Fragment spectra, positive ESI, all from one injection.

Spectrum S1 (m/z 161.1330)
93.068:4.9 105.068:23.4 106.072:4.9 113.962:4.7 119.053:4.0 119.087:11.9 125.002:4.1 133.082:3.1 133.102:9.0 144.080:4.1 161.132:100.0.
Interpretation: Composition C12H17+; not identified further. A better scan would help confirm this. Retention 305 s.

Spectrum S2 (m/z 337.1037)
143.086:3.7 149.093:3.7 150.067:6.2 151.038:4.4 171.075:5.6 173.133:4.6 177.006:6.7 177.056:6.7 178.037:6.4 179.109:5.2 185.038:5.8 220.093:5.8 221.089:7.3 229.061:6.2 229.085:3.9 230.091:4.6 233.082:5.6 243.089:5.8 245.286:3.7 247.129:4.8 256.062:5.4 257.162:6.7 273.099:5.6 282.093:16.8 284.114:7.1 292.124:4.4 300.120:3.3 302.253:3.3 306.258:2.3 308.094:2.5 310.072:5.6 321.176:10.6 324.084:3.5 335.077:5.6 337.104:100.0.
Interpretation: Ion formula probably C18H18NaO5+. This ion alone may not settle the call. Retention 298 s.

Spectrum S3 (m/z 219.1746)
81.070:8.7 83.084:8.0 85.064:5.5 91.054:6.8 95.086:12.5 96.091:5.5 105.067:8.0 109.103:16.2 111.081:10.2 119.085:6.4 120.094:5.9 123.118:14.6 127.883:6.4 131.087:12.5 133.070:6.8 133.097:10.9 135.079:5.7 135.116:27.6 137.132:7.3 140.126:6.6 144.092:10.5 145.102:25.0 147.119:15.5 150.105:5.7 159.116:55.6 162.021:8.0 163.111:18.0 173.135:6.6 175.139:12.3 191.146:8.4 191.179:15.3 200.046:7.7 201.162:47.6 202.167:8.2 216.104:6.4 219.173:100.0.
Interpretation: Composition C15H23O+; not identified further. Retention 307 s.

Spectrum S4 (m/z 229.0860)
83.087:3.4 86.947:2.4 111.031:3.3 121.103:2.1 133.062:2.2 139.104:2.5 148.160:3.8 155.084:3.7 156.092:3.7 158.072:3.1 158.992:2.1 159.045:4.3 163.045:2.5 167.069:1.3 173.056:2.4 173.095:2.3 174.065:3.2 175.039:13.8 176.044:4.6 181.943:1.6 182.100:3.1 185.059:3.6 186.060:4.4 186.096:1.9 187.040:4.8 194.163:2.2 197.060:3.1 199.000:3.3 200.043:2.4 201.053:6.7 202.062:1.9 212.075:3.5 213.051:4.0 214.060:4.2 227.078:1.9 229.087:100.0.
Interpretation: Composition C14H13O3+; not identified further. Retention 303 s.

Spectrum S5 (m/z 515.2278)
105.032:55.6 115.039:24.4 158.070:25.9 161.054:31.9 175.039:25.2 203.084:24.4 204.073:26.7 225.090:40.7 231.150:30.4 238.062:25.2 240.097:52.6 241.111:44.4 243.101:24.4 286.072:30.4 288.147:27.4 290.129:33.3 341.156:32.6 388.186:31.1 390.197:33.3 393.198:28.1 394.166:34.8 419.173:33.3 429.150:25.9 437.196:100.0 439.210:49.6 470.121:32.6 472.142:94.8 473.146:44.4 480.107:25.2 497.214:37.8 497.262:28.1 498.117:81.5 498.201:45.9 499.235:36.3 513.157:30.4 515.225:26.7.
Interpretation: Ion formula probably C28H35O9+. This ion alone may not settle the call. Much of the strong signal is not assigned to this ion. Retention 298 s.

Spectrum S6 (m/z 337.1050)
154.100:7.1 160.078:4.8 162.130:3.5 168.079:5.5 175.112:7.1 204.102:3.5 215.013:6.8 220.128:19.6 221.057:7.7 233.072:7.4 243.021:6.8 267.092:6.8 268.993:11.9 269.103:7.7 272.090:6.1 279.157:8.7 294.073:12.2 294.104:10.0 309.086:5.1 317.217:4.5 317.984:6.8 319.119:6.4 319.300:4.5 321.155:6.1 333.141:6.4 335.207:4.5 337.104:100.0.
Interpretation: Ion formula probably C18H18NaO5+. This ion alone may not settle the call. Retention 300 s.

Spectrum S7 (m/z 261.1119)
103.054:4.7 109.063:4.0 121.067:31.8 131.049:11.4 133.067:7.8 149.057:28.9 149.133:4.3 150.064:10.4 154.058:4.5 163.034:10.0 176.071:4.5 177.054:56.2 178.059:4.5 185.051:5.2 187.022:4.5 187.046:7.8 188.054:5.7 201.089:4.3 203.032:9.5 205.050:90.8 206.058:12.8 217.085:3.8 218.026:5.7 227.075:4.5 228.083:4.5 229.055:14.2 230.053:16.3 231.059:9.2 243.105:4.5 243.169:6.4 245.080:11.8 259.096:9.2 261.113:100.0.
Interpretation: Ion C15H17O4+, likely [M+H]+ of C15H16O4; structure open. Class: Coumarins and derivatives. Retention 299 s.
Peak formulas, by exact mass: 103.054 C8H7+; 131.049 C9H7O+; 177.054 C10H9O3+ loss of C5H8O; 205.050 C11H9O4+ loss of C4H8; 206.058 C11H10O4+•; 261.113 precursor

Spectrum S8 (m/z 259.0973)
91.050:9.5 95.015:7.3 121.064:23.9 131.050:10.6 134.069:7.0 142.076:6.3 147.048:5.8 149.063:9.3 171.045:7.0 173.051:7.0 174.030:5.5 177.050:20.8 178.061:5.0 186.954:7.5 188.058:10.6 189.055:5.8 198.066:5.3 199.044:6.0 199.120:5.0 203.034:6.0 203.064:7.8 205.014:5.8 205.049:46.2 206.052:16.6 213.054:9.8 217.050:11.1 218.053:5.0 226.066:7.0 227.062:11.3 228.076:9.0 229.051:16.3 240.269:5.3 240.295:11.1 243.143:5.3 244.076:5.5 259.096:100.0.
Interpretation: Ion formula probably C15H15O4+. Retention 298 s.

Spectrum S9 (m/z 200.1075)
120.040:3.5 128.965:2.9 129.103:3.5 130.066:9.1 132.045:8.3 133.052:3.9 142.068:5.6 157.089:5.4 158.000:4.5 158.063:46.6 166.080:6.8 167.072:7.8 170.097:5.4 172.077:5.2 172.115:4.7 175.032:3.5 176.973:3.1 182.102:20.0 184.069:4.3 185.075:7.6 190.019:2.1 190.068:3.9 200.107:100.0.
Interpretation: Ion formula probably C13H14NO+. The call may need more than this one scan. Retention 301 s.

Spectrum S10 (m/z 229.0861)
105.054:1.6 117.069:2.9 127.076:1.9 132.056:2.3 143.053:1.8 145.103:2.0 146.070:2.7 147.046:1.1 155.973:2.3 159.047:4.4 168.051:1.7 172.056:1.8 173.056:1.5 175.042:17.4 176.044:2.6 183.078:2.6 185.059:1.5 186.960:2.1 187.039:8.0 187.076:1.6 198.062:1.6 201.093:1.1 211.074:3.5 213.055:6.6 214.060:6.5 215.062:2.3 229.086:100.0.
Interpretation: Composition C14H13O3+; not identified further. A better scan would help confirm this. Retention 302 s.

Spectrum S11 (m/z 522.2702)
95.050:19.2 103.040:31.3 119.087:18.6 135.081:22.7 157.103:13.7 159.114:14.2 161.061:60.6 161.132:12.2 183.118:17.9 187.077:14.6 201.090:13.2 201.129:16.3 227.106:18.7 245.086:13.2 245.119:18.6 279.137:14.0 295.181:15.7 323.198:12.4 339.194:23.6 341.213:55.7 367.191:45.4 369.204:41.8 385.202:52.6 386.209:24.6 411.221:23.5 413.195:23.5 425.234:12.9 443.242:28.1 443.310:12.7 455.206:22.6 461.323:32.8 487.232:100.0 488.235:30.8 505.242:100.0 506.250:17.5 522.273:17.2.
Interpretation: Ion C27H40NO9+, likely [M+NH4]+ of C27H36O9; structure open. Retention 304 s.

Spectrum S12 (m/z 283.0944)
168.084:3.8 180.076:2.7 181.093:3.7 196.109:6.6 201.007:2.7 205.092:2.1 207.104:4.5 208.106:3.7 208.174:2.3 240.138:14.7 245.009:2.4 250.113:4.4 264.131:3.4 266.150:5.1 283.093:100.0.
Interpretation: Composition C15H16NaO4+; not identified further. This ion alone may not settle the call. Retention 309 s.

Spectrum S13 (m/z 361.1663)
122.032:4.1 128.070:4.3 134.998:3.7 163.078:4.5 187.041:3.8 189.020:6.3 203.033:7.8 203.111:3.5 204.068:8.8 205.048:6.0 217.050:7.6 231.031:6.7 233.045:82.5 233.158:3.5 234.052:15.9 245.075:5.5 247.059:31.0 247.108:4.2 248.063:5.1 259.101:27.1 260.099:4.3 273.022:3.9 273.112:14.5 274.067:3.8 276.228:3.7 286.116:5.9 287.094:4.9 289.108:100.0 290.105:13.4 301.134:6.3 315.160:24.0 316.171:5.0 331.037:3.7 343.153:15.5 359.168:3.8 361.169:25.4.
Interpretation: Composition C20H25O6+; not identified further. A better scan would help confirm this. Retention 301 s.
Peak formulas, by exact mass: 217.050 C12H9O4+; 233.045 C12H9O5+; 234.052 C12H10O5+•; 273.112 C16H17O4+ loss of C4H8O2; 289.108 C16H17O5+ loss of C4H8O; 315.160 C19H23O4+ loss of CH2O2; 361.169 precursor

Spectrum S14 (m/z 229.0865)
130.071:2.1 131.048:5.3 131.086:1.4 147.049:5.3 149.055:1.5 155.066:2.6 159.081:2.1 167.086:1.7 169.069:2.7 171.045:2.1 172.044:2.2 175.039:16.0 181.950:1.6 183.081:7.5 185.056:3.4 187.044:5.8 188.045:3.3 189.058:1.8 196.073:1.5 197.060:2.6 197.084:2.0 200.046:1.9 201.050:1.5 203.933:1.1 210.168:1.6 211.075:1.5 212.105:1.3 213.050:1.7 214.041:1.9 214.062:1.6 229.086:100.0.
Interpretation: Ion C14H13O3+, likely [M+H]+ of C14H12O3; structure open. Retention 305 s.

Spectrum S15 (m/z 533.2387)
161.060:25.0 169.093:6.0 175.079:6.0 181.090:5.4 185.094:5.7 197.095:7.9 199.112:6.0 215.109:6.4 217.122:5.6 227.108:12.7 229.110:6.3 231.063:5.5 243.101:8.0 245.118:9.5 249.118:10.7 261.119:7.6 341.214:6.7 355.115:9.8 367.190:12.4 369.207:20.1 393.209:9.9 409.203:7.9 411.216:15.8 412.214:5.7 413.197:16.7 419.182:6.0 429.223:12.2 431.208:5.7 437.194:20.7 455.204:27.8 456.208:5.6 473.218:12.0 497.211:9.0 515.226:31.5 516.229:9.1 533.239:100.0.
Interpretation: Composition C28H37O10+; not identified further. Retention 303 s.

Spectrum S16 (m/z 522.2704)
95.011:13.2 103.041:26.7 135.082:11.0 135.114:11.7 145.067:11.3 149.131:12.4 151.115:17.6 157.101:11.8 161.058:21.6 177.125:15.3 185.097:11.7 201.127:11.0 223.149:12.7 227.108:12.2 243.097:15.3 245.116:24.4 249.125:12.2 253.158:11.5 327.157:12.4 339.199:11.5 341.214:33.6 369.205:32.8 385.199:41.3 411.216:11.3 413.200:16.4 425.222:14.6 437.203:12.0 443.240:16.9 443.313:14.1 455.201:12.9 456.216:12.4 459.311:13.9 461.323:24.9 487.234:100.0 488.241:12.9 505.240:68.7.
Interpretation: Composition C27H40NO9+; not identified further. Retention 304 s.

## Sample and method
Sample origin: Citrus sinensis
Mass spectrometer: maXis 4G
Preparation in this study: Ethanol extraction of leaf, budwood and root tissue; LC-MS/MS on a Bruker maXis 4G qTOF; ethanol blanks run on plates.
Health: Sick
Strain: Valencia scion
Setting: orchard grove
Genotype: rootstock Swingle
Disease rating: 4
Material: Roots
Extract: ethanol
Data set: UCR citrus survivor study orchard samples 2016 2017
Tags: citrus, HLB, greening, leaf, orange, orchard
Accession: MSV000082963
